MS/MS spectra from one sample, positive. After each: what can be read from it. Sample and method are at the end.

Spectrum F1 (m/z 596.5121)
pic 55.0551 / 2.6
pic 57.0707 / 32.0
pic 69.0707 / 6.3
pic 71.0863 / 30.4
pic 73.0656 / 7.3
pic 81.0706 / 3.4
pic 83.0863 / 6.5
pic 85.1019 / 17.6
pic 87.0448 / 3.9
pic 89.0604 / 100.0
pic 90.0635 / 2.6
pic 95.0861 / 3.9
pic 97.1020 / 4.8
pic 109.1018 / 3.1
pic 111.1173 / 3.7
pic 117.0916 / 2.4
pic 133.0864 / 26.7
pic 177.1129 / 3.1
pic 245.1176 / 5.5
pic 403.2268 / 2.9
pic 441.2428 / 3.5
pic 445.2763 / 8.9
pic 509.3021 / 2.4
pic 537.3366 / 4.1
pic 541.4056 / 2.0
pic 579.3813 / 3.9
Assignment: By mass alone: 89.0604 C4H9O2+, 85.1019 C6H13+, 83.0863 C6H11+, 73.0656 C4H9O+, 71.0863 C5H11+, 69.0707 C5H9+, 57.0707 C4H9+. Often a marker: 89.0604 (polyethylene glycol unit); isomers are possible. Formula: undetermined. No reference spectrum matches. Observed at 527 s.

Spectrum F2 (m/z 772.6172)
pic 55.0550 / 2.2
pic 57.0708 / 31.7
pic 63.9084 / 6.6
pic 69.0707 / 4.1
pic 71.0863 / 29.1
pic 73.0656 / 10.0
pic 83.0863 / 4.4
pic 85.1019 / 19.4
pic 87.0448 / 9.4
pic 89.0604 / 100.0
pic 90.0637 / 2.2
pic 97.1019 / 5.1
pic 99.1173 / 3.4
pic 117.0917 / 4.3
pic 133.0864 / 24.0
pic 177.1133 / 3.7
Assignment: By mass alone: 97.1019 C7H13+, 89.0604 C4H9O2+, 87.0448 C4H7O2+, 85.1019 C6H13+, 73.0656 C4H9O+, 71.0863 C5H11+, 57.0708 C4H9+. Often a marker: 89.0604 (polyethylene glycol unit); isomers are possible. Formula: undetermined. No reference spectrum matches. Observed at 520 s.

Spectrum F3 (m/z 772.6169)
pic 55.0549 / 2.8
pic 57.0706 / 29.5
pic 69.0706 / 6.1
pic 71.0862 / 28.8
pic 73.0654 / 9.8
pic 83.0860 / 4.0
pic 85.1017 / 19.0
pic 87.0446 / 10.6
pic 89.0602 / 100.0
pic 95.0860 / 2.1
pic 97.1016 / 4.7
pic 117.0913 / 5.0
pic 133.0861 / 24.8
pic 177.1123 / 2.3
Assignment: By mass alone: 89.0602 C4H9O2+, 87.0446 C4H7O2+, 85.1017 C6H13+, 73.0654 C4H9O+, 71.0862 C5H11+, 69.0706 C5H9+, 57.0706 C4H9+. Often a marker: 89.0602 (polyethylene glycol unit); isomers are possible. Formula: undetermined. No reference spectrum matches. Observed at 528 s.

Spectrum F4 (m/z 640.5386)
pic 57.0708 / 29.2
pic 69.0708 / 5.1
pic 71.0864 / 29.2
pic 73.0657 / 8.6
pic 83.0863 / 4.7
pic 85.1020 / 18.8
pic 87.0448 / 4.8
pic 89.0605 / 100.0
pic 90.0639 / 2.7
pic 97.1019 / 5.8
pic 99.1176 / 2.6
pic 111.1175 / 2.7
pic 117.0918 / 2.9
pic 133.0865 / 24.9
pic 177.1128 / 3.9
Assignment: By mass alone: 97.1019 C7H13+, 89.0605 C4H9O2+, 85.1020 C6H13+, 73.0657 C4H9O+, 71.0864 C5H11+, 69.0708 C5H9+, 57.0708 C4H9+. Often a marker: 89.0605 (polyethylene glycol unit); isomers are possible. Formula: undetermined. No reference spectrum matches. Observed at 519 s.

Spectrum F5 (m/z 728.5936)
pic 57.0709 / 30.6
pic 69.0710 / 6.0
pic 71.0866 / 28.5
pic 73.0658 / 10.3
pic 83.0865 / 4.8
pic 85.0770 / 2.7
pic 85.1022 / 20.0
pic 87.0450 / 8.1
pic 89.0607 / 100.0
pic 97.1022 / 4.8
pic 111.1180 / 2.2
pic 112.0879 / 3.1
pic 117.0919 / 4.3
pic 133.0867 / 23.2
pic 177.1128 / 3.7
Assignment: By mass alone: 89.0607 C4H9O2+, 87.0450 C4H7O2+, 85.1022 C6H13+, 73.0658 C4H9O+, 71.0866 C5H11+, 69.0710 C5H9+, 57.0709 C4H9+. Often a marker: 89.0607 (polyethylene glycol unit); isomers are possible. Formula: undetermined. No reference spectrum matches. Observed at 526 s.

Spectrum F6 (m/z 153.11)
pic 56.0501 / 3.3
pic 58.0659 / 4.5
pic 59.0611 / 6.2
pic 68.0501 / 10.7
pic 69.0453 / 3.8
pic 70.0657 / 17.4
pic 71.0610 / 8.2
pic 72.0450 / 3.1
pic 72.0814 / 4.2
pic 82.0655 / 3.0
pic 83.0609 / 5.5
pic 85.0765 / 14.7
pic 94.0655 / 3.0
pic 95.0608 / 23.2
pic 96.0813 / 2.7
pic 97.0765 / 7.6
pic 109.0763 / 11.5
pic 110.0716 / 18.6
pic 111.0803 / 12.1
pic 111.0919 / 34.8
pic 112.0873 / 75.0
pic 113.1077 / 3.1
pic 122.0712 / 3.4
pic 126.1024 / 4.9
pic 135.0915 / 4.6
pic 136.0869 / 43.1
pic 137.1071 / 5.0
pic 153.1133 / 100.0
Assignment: By mass alone: 85.0765 C4H9N2+, 72.0814 C4H10N+, 71.0610 C3H7N2+, 70.0657 C4H8N+, 59.0611 C2H7N2+, 58.0659 C3H8N+. Often a marker: 70.0657 (proline immonium); isomers are possible. Formula: undetermined. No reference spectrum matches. Observed at 526 s.

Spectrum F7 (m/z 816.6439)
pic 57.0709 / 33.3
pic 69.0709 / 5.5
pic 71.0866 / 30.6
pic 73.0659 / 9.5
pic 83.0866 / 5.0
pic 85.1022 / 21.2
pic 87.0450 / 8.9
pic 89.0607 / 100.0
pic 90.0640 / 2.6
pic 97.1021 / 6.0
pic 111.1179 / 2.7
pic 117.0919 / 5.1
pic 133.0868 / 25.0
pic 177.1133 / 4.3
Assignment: By mass alone: 117.0919 C6H13O2+, 97.1021 C7H13+, 89.0607 C4H9O2+, 87.0450 C4H7O2+, 85.1022 C6H13+, 73.0659 C4H9O+, 71.0866 C5H11+, 69.0709 C5H9+, 57.0709 C4H9+. Often a marker: 89.0607 (polyethylene glycol unit); isomers are possible. Formula: undetermined. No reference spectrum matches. Observed at 519 s.

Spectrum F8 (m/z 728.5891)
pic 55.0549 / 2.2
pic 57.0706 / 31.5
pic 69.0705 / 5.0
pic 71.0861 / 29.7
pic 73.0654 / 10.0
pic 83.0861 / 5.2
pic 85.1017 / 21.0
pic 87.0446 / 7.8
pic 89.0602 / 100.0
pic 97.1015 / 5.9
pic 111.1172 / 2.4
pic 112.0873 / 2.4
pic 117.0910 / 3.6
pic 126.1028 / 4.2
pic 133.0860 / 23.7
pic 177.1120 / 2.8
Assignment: By mass alone: 97.1015 C7H13+, 89.0602 C4H9O2+, 87.0446 C4H7O2+, 85.1017 C6H13+, 83.0861 C6H11+, 73.0654 C4H9O+, 71.0861 C5H11+, 57.0706 C4H9+. Often a marker: 89.0602 (polyethylene glycol unit); isomers are possible. Formula: undetermined. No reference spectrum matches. Observed at 522 s.

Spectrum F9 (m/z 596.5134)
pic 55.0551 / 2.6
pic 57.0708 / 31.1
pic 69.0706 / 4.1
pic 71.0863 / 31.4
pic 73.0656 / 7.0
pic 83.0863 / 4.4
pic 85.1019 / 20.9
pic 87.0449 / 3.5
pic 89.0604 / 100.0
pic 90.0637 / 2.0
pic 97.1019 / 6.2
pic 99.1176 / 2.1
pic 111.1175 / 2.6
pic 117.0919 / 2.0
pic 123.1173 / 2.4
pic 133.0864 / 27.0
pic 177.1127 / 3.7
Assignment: By mass alone: 97.1019 C7H13+, 89.0604 C4H9O2+, 85.1019 C6H13+, 73.0656 C4H9O+, 71.0863 C5H11+, 57.0708 C4H9+. Often a marker: 89.0604 (polyethylene glycol unit); isomers are possible. Formula: undetermined. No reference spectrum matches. Observed at 520 s.

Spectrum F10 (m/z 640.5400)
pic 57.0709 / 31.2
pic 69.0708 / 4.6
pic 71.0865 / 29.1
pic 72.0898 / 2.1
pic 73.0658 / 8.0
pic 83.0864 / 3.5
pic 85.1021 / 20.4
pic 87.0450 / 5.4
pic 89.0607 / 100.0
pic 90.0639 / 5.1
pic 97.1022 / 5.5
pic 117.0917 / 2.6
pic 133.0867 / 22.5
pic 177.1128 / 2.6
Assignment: By mass alone: 97.1022 C7H13+, 89.0607 C4H9O2+, 87.0450 C4H7O2+, 85.1021 C6H13+, 73.0658 C4H9O+, 71.0865 C5H11+, 57.0709 C4H9+. Often a marker: 89.0607 (polyethylene glycol unit); isomers are possible. Formula: undetermined. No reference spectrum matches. Observed at 519 s.

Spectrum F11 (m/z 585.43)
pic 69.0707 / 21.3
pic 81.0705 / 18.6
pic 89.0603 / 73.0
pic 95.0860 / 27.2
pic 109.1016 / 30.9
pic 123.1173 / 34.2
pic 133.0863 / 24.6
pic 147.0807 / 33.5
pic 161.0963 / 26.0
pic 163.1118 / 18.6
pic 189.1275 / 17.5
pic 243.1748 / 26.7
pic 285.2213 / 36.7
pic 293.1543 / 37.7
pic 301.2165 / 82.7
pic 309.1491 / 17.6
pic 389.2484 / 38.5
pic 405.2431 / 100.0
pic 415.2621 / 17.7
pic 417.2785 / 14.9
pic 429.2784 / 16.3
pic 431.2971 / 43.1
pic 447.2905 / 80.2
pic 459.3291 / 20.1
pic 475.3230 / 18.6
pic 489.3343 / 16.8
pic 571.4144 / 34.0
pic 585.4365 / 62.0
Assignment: By mass alone: 109.1016 C8H13+, 95.0860 C7H11+, 89.0603 C4H9O2+, 81.0705 C6H9+, 69.0707 C5H9+. Often a marker: 89.0603 (polyethylene glycol unit); isomers are possible. Formula: undetermined. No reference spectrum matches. Observed at 527 s.

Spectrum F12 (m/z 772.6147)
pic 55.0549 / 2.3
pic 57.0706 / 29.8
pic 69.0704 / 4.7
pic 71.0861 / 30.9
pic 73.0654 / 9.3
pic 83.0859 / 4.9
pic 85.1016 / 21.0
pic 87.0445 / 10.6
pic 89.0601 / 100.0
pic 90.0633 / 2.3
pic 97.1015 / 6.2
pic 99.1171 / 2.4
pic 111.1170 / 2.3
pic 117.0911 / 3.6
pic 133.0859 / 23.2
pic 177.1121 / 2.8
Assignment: By mass alone: 97.1015 C7H13+, 89.0601 C4H9O2+, 87.0445 C4H7O2+, 85.1016 C6H13+, 73.0654 C4H9O+, 71.0861 C5H11+, 57.0706 C4H9+. Often a marker: 89.0601 (polyethylene glycol unit); isomers are possible. Formula: undetermined. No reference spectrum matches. Observed at 524 s.

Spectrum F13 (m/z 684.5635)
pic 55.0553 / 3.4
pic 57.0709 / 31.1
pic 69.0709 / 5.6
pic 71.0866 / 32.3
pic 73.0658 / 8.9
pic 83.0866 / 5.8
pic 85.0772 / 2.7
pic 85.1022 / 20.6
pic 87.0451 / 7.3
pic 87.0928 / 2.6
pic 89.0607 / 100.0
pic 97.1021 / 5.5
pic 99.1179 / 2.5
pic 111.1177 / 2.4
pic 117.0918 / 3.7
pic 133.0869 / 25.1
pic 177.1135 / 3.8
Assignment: By mass alone: 97.1021 C7H13+, 89.0607 C4H9O2+, 87.0451 C4H7O2+, 85.1022 C6H13+, 83.0866 C6H11+, 73.0658 C4H9O+, 71.0866 C5H11+, 69.0709 C5H9+, 57.0709 C4H9+. Often a marker: 89.0607 (polyethylene glycol unit); isomers are possible. Formula: undetermined. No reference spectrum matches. Observed at 526 s.

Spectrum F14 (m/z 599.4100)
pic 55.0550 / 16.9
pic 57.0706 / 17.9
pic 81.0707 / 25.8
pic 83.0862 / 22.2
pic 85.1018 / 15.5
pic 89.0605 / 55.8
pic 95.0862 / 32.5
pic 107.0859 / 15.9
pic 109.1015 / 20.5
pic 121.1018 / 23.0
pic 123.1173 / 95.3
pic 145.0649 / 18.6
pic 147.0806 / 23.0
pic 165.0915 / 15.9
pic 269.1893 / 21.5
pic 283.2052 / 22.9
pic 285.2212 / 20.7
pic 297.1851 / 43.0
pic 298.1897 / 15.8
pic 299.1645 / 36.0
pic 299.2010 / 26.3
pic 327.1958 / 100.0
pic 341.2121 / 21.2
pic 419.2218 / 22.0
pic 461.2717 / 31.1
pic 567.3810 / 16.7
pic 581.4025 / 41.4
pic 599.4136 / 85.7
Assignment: By mass alone: 109.1015 C8H13+, 107.0859 C8H11+, 95.0862 C7H11+, 89.0605 C4H9O2+, 85.1018 C6H13+, 83.0862 C6H11+, 81.0707 C6H9+, 57.0706 C4H9+, 55.0550 C4H7+. Often a marker: 89.0605 (polyethylene glycol unit); isomers are possible. Formula: undetermined. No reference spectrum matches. Observed at 525 s.

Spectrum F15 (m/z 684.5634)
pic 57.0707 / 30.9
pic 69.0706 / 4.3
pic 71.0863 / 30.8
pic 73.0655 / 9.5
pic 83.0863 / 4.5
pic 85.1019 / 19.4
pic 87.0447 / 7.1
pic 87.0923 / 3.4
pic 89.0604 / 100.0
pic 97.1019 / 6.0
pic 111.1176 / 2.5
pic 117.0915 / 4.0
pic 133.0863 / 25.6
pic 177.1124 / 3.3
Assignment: By mass alone: 97.1019 C7H13+, 89.0604 C4H9O2+, 87.0447 C4H7O2+, 85.1019 C6H13+, 73.0655 C4H9O+, 71.0863 C5H11+, 57.0707 C4H9+. Often a marker: 89.0604 (polyethylene glycol unit); isomers are possible. Formula: undetermined. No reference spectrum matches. Observed at 518 s.

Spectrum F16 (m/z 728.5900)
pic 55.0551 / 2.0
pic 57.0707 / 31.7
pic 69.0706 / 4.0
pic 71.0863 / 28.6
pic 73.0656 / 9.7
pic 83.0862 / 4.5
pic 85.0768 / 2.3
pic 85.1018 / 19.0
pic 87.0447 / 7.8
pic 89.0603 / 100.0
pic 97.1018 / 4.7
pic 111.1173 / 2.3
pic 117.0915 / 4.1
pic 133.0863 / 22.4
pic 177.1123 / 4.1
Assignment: By mass alone: 89.0603 C4H9O2+, 87.0447 C4H7O2+, 85.1018 C6H13+, 73.0656 C4H9O+, 71.0863 C5H11+, 57.0707 C4H9+. Often a marker: 89.0603 (polyethylene glycol unit); isomers are possible. Formula: undetermined. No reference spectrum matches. Observed at 517 s.

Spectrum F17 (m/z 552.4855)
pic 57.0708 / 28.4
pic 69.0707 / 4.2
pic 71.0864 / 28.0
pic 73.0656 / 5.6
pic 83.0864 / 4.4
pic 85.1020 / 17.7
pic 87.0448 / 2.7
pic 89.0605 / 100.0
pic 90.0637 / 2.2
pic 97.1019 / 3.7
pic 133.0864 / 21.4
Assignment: By mass alone: 89.0605 C4H9O2+, 85.1020 C6H13+, 73.0656 C4H9O+, 71.0864 C5H11+, 57.0708 C4H9+. Often a marker: 89.0605 (polyethylene glycol unit); isomers are possible. Formula: undetermined. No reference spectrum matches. Observed at 521 s.

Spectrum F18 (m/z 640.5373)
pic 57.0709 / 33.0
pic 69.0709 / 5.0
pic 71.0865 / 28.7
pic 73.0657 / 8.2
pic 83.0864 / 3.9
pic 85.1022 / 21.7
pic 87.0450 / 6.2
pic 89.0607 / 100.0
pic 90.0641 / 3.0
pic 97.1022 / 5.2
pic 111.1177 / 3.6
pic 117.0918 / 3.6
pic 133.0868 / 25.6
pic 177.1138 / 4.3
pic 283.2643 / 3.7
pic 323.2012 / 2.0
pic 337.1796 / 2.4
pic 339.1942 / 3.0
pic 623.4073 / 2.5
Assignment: By mass alone: 97.1022 C7H13+, 89.0607 C4H9O2+, 87.0450 C4H7O2+, 85.1022 C6H13+, 73.0657 C4H9O+, 71.0865 C5H11+, 69.0709 C5H9+, 57.0709 C4H9+. Often a marker: 89.0607 (polyethylene glycol unit); isomers are possible. Formula: undetermined. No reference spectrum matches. Observed at 526 s.

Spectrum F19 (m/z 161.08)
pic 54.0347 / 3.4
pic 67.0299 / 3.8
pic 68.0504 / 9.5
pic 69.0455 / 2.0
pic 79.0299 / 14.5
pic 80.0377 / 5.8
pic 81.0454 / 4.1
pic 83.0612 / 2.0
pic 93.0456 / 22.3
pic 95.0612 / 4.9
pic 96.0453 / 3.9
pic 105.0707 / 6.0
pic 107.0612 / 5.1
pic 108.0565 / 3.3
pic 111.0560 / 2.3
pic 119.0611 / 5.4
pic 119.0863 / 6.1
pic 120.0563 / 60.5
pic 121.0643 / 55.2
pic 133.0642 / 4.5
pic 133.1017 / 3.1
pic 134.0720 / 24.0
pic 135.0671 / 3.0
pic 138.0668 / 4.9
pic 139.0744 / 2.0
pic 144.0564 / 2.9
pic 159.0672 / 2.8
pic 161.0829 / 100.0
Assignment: By mass alone: 96.0453 C5H6NO+, 95.0612 C5H7N2+, 81.0454 C4H5N2+, 68.0504 C4H6N+, 67.0299 C3H3N2+, 54.0347 C3H4N+. Formula: undetermined. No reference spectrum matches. Observed at 525 s.

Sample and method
Species: Euphorbiaceae
Acquired on: Q-Exactive Plus
Preparation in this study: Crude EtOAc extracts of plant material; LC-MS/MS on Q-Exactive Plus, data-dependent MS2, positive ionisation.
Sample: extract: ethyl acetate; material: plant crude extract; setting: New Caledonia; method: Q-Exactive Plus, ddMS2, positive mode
Project: New Caledonian Euphorbiaceae part2
MassIVE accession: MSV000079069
